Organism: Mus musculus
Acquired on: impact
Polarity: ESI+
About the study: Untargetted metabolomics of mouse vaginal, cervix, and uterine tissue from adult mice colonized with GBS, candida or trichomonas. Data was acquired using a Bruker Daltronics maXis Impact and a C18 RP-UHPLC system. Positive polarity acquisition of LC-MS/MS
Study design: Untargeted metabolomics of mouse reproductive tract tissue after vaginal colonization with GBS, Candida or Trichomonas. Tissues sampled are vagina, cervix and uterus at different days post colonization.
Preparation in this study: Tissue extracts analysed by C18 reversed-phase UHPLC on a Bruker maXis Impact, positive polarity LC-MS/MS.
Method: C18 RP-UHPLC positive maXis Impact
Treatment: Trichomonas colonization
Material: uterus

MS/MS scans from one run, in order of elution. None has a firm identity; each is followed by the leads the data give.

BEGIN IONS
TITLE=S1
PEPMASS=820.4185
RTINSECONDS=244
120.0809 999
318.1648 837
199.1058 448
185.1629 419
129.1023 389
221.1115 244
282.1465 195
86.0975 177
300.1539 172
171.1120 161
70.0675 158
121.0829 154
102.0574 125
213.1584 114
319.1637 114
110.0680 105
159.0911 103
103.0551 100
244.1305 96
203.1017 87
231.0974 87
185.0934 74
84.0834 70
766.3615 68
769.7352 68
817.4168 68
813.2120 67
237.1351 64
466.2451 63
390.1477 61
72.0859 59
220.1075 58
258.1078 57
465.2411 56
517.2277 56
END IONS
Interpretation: Fragments with one fitting formula: 120.0809 C8H10N+, 103.0551 C8H7+, 86.0975 C5H12N+. Often a marker: 120.0809 (phenylalanine immonium), 86.0975 (leucine or isoleucine immonium); isomers are possible. No confident formula. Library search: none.

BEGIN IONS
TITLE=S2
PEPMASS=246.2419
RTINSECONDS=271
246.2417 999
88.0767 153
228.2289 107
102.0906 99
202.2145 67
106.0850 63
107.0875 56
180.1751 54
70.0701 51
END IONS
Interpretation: Composition C14H32NO2+; not identified further. A better scan would help confirm this.

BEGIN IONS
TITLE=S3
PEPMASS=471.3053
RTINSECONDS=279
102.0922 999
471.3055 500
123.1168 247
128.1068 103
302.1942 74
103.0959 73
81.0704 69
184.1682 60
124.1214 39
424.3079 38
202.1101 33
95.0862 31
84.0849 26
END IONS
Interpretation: C24H43N2O7+; most likely C24H42N2O7 as [M+H]+. No structure assigned.
Fragment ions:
  81.0704 C6H9+
  102.0922 C5H12NO+
  123.1168 C9H15+
  128.1068 C7H14NO+
  471.3055 precursor

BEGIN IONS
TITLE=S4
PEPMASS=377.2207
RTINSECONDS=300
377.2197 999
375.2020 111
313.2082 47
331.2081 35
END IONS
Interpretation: Tentative composition C24H29N2O2+. A better scan would help confirm this.

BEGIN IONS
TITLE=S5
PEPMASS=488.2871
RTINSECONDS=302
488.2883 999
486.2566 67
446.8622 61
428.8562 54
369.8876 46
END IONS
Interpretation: Tentative composition C28H39N3NaO3+. A better scan would help confirm this.

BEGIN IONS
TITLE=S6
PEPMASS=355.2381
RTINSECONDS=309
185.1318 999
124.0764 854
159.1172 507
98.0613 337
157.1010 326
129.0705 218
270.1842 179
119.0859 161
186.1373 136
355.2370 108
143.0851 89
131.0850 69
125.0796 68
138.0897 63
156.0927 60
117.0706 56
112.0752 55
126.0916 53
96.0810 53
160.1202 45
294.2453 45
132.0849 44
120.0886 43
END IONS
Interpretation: Tentative composition C22H31N2O2+.
Fragment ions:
  96.0810 C6H10N+
  112.0752 C6H10NO+
  117.0706 C9H9+
  119.0859 C9H11+
  124.0764 C7H10NO+
  126.0916 C7H12NO+
  129.0705 C10H9+
  131.0850 C10H11+
  143.0851 C11H11+
  157.1010 C12H13+
  159.1172 C12H15+
  185.1318 C14H17+
  270.1842 C18H24NO+ (loss of C4H7NO)
  355.2370 precursor

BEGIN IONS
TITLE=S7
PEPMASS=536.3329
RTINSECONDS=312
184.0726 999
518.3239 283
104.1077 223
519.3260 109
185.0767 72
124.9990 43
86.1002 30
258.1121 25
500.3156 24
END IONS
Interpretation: C26H51NO8P+; most likely C26H50NO8P as [M+H]+. No structure assigned. Likely class: Glycerophospholipids.
Fragment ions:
  104.1077 C5H14NO+
  124.9990 C2H6O4P+
  184.0726 C5H15NO4P+
  518.3239 C26H49NO7P+ (loss of H2O)

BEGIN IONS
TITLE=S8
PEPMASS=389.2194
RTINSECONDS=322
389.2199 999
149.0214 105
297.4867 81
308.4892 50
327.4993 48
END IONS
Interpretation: Tentative composition C23H30N2NaO2+. A better scan would help confirm this.

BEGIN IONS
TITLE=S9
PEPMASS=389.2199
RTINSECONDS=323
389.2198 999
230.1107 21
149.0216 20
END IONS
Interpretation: Tentative composition C23H30N2NaO2+. A better scan would help confirm this.

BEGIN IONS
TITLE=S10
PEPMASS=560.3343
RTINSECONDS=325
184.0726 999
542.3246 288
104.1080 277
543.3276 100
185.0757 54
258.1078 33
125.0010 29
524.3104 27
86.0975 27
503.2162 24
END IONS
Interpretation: C28H51NO8P+; most likely C28H50NO8P as [M+H]+. No structure assigned. Likely class: Glycerophospholipids.
Fragment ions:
  104.1080 C5H14NO+
  184.0726 C5H15NO4P+
  542.3246 C28H49NO7P+ (loss of H2O)

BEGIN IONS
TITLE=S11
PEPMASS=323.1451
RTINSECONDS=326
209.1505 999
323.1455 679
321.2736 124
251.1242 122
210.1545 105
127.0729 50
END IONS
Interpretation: Tentative composition C15H24NaO6+. A better scan would help confirm this.
Fragment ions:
  127.0729 C5H12NaO2+
  209.1505 C11H22NaO2+
  251.1242 C12H20NaO4+ (loss of C3H4O2)
  323.1455 precursor

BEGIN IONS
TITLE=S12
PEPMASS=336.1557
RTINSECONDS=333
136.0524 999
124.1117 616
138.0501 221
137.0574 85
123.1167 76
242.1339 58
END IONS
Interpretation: Tentative composition C15H27ClNO5+.
Fragment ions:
  123.1167 C9H15+
  124.1117 C8H14N+
  136.0524 C5H11ClNO+
Candidates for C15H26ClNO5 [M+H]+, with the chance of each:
  CC1(C)CC(OC(=O)CCC(=O)O)CC(C)(C)N1OCCCl (in silico) 15%
  not listed 85%

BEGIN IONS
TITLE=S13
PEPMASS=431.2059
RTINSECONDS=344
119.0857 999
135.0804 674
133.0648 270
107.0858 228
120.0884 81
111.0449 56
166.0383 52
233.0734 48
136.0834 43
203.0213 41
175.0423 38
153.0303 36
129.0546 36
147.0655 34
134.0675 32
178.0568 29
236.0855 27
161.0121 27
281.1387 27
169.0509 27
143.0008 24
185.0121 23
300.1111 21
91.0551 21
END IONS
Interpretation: C24H31O7+; most likely C24H30O7 as [M+H]+. No structure assigned.
Fragment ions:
  107.0858 C8H11+
  111.0449 C6H7O2+
  119.0857 C9H11+
  133.0648 C9H9O+
  135.0804 C9H11O+

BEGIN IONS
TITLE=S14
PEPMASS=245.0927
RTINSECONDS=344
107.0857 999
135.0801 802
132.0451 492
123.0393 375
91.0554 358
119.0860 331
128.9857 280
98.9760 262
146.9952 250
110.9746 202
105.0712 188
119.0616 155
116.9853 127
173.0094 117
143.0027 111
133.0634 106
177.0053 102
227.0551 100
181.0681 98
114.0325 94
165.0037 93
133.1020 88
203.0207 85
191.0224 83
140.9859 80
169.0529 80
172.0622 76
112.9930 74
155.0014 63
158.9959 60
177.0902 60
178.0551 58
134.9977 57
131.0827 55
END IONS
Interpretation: Fragments with one fitting formula: 173.0094 C6H5O6+, 133.1020 C10H13+, 119.0860 C9H11+, 107.0857 C8H11+, 91.0554 C7H7+. Often a marker: 91.0554 (benzyl or tropylium); isomers are possible. No confident formula. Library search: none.

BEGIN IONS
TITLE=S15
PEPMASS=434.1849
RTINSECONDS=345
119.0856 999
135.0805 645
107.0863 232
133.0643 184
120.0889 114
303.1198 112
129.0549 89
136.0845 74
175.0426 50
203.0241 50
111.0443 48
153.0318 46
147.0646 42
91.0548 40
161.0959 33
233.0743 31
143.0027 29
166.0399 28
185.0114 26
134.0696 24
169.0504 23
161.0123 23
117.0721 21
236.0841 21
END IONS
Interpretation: Fragments with one fitting formula: 119.0856 C9H11+, 107.0863 C8H11+. No confident formula. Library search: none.
